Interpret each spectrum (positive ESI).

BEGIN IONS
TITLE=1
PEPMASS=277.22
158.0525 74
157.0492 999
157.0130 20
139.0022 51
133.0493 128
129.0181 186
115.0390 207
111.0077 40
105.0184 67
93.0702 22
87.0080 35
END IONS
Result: Unknown. tR 49.2 min.

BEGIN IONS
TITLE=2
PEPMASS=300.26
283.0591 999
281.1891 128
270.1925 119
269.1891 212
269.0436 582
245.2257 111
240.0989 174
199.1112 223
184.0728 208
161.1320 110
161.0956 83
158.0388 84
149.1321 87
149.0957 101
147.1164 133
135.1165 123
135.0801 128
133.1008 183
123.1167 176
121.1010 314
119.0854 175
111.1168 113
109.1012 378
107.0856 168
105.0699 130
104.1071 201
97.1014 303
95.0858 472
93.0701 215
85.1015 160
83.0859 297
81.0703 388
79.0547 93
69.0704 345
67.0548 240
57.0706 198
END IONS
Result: Low-mass fragments fit 97.1014 C7H13+, 95.0858 C7H11+, 93.0701 C7H9+, 85.1015 C6H13+. tR 49.2 min.

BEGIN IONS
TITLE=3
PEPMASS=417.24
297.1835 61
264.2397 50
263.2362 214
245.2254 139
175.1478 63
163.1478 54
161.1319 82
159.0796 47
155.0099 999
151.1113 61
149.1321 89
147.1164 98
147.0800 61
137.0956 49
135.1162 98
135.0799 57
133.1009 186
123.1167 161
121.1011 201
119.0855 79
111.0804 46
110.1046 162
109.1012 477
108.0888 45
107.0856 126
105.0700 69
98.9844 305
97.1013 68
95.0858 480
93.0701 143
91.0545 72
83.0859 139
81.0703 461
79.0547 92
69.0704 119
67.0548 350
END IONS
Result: Low-mass fragments fit 163.1478 C12H19+, 161.1319 C12H17+, 151.1113 C10H15O+, 149.1321 C11H17+, 147.1164 C11H15+, 135.1162 C10H15+, 135.0799 C9H11O+, 133.1009 C10H13+, 123.1167 C9H15+, 119.0855 C9H11+, 109.1012 C8H13+, 107.0856 C8H11+, 105.0700 C8H9+, 97.1013 C7H13+, 95.0858 C7H11+, 93.0701 C7H9+, 91.0545 C7H7+. tR 49.3 min.

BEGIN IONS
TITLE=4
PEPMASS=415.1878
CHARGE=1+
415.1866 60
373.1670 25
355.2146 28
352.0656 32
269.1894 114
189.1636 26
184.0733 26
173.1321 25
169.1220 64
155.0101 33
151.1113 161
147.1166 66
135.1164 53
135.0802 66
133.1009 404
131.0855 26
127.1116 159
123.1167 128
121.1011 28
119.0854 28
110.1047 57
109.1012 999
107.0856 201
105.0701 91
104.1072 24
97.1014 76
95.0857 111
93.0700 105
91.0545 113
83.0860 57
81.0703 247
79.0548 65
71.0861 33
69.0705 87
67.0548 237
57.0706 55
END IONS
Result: Low-mass fragments fit 169.1220 C10H17O2+, 151.1113 C10H15O+, 147.1166 C11H15+, 135.1164 C10H15+, 135.0802 C9H11O+, 133.1009 C10H13+, 127.1116 C8H15O+, 123.1167 C9H15+, 109.1012 C8H13+, 107.0856 C8H11+, 105.0701 C8H9+, 97.1014 C7H13+, 95.0857 C7H11+, 93.0700 C7H9+, 91.0545 C7H7+. tR 49.2 min.

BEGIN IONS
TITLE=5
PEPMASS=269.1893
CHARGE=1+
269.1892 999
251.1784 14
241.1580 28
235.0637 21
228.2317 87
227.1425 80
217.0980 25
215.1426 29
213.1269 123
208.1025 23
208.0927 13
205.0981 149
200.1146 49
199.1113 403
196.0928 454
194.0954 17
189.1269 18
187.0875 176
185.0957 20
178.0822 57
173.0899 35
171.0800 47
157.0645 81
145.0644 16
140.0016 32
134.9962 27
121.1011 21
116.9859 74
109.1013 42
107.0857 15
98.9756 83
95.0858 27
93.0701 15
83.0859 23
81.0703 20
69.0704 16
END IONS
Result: Low-mass fragments fit 109.1013 C8H13+, 95.0858 C7H11+. tR 49.2 min.

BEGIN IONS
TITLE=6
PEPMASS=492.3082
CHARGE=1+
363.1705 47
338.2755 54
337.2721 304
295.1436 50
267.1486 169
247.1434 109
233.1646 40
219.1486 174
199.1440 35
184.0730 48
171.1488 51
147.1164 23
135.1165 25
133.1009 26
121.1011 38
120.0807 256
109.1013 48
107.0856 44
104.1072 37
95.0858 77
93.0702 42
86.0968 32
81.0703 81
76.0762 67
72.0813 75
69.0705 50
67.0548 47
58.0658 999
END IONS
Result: Low-mass fragments fit 171.1488 C9H19N2O+, 120.0807 C8H10N+, 95.0858 C7H11+. Possible markers: 120.0807 (phenylalanine immonium). tR 49.2 min.

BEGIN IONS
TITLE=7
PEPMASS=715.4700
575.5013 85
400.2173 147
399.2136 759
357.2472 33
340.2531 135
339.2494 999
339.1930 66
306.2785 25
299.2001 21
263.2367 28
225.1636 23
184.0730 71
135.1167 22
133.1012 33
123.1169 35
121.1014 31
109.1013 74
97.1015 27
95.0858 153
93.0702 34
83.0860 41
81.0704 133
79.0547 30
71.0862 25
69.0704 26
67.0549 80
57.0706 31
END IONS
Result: Low-mass fragments fit 109.1013 C8H13+, 95.0858 C7H11+. tR 49.3 min.

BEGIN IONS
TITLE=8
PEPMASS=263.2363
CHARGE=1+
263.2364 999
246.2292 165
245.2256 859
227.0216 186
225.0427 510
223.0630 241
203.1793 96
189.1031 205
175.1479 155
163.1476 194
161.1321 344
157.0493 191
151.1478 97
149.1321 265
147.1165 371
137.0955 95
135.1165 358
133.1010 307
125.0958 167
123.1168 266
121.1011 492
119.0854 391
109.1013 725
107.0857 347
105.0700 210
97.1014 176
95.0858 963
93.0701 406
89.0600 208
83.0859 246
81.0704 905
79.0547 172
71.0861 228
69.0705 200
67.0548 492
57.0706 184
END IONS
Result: Low-mass fragments fit 163.1476 C12H19+, 161.1321 C12H17+, 151.1478 C11H19+, 149.1321 C11H17+, 147.1165 C11H15+, 137.0955 C9H13O+, 135.1165 C10H15+, 133.1010 C10H13+, 125.0958 C8H13O+, 123.1168 C9H15+, 119.0854 C9H11+, 109.1013 C8H13+, 107.0857 C8H11+, 105.0700 C8H9+, 97.1014 C7H13+, 95.0858 C7H11+, 93.0701 C7H9+. tR 49.2 min.

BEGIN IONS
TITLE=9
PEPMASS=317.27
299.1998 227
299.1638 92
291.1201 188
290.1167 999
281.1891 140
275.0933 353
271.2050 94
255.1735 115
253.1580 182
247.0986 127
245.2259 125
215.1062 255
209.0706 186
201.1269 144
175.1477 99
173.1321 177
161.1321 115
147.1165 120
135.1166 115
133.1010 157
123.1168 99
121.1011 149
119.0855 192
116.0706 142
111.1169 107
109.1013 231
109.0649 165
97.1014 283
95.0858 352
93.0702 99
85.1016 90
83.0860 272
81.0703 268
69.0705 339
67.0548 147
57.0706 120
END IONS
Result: Low-mass fragments fit 116.0706 C5H10NO2+, 111.1169 C8H15+, 109.1013 C8H13+, 109.0649 C7H9O+, 97.1014 C7H13+, 95.0858 C7H11+, 93.0702 C7H9+. tR 49.2 min.

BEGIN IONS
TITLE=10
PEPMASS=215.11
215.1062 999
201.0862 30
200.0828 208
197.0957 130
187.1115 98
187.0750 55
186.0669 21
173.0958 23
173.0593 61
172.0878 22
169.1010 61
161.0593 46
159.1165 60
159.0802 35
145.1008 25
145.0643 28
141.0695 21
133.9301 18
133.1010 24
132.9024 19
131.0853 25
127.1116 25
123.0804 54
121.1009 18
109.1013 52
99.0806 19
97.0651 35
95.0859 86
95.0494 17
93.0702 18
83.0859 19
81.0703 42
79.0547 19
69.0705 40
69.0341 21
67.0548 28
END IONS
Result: Low-mass fragments fit 127.1116 C8H15O+, 123.0804 C8H11O+, 109.1013 C8H13+, 99.0806 C6H11O+, 97.0651 C6H9O+, 95.0859 C7H11+, 95.0494 C6H7O+, 93.0702 C7H9+. tR 49.3 min.

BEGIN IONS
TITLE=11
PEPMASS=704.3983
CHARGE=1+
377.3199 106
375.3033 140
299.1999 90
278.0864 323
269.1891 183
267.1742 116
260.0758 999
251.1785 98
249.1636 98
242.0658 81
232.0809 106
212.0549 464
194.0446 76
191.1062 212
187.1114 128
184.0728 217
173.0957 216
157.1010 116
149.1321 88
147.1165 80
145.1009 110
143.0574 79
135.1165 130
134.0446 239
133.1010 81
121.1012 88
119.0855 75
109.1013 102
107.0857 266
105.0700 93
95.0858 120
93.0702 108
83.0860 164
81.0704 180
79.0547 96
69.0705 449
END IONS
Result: Low-mass fragments fit 157.1010 C12H13+, 149.1321 C11H17+, 147.1165 C11H15+, 145.1009 C11H13+, 135.1165 C10H15+, 133.1010 C10H13+, 119.0855 C9H11+, 109.1013 C8H13+, 107.0857 C8H11+, 105.0700 C8H9+, 95.0858 C7H11+, 93.0702 C7H9+. tR 49.3 min.

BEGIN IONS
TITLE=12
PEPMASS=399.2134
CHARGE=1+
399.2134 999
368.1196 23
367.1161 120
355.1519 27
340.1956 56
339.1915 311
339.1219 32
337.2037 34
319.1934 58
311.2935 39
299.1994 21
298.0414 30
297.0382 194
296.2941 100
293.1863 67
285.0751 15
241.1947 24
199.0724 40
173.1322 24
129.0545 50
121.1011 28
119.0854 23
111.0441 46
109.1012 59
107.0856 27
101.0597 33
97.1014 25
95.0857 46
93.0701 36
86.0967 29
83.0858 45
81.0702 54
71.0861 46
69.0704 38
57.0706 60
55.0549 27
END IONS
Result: Low-mass fragments fit 173.1322 C13H17+, 129.0545 C6H9O3+, 119.0854 C9H11+, 111.0441 C6H7O2+, 109.1012 C8H13+, 107.0856 C8H11+, 101.0597 C5H9O2+, 97.1014 C7H13+, 95.0857 C7H11+, 93.0701 C7H9+, 86.0967 C5H12N+, 83.0858 C6H11+, 81.0702 C6H9+. tR 49.2 min.

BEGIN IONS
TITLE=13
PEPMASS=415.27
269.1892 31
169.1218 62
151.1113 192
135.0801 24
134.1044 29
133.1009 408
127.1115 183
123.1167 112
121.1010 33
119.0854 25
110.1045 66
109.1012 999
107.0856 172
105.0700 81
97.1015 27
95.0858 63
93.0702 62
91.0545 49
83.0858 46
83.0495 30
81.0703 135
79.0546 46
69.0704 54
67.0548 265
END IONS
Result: Low-mass fragments fit 169.1218 C10H17O2+, 151.1113 C10H15O+, 133.1009 C10H13+, 127.1115 C8H15O+, 123.1167 C9H15+, 109.1012 C8H13+, 107.0856 C8H11+, 105.0700 C8H9+, 95.0858 C7H11+, 93.0702 C7H9+. tR 49.3 min.

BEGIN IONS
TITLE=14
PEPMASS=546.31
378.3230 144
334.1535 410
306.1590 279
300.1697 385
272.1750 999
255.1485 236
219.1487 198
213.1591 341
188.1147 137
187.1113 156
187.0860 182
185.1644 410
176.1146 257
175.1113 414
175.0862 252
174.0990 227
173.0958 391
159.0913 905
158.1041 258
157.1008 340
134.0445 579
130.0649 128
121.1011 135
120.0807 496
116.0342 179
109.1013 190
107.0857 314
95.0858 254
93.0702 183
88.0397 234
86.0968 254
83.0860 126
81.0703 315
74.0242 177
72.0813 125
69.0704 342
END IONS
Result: Low-mass fragments fit 159.0913 C10H11N2+, 157.1008 C12H13+, 130.0649 C9H8N+, 120.0807 C8H10N+, 116.0342 C4H6NO3+, 109.1013 C8H13+, 107.0857 C8H11+, 95.0858 C7H11+, 93.0702 C7H9+. Possible markers: 159.0913 (tryptophan immonium), 120.0807 (phenylalanine immonium). tR 49.3 min.

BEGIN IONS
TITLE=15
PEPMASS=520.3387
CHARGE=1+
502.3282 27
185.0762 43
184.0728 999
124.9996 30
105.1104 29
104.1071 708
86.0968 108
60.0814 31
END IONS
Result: Low-mass fragments fit 104.1071 C5H14NO+, 86.0968 C5H12N+. Possible markers: 104.1071 (choline). tR 49.2 min.

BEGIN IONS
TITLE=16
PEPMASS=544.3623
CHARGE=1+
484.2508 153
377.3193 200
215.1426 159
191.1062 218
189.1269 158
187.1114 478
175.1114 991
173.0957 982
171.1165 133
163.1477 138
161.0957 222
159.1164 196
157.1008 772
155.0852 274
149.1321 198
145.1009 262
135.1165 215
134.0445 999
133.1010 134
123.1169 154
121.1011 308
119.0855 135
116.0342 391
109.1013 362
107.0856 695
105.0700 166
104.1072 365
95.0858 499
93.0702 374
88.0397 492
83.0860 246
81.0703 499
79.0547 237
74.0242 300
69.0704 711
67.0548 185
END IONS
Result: Low-mass fragments fit 171.1165 C13H15+, 163.1477 C12H19+, 159.1164 C12H15+, 157.1008 C12H13+, 155.0852 C12H11+, 149.1321 C11H17+, 145.1009 C11H13+, 135.1165 C10H15+, 133.1010 C10H13+, 123.1169 C9H15+, 119.0855 C9H11+, 116.0342 C4H6NO3+, 109.1013 C8H13+, 107.0856 C8H11+, 105.0700 C8H9+, 104.1072 C5H14NO+, 95.0858 C7H11+, 93.0702 C7H9+. Possible markers: 104.1072 (choline). tR 49.2 min.

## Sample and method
Sample origin: Aspergillus wentii
Acquired on: Q Exactive
Title: FAC-MS A terreus
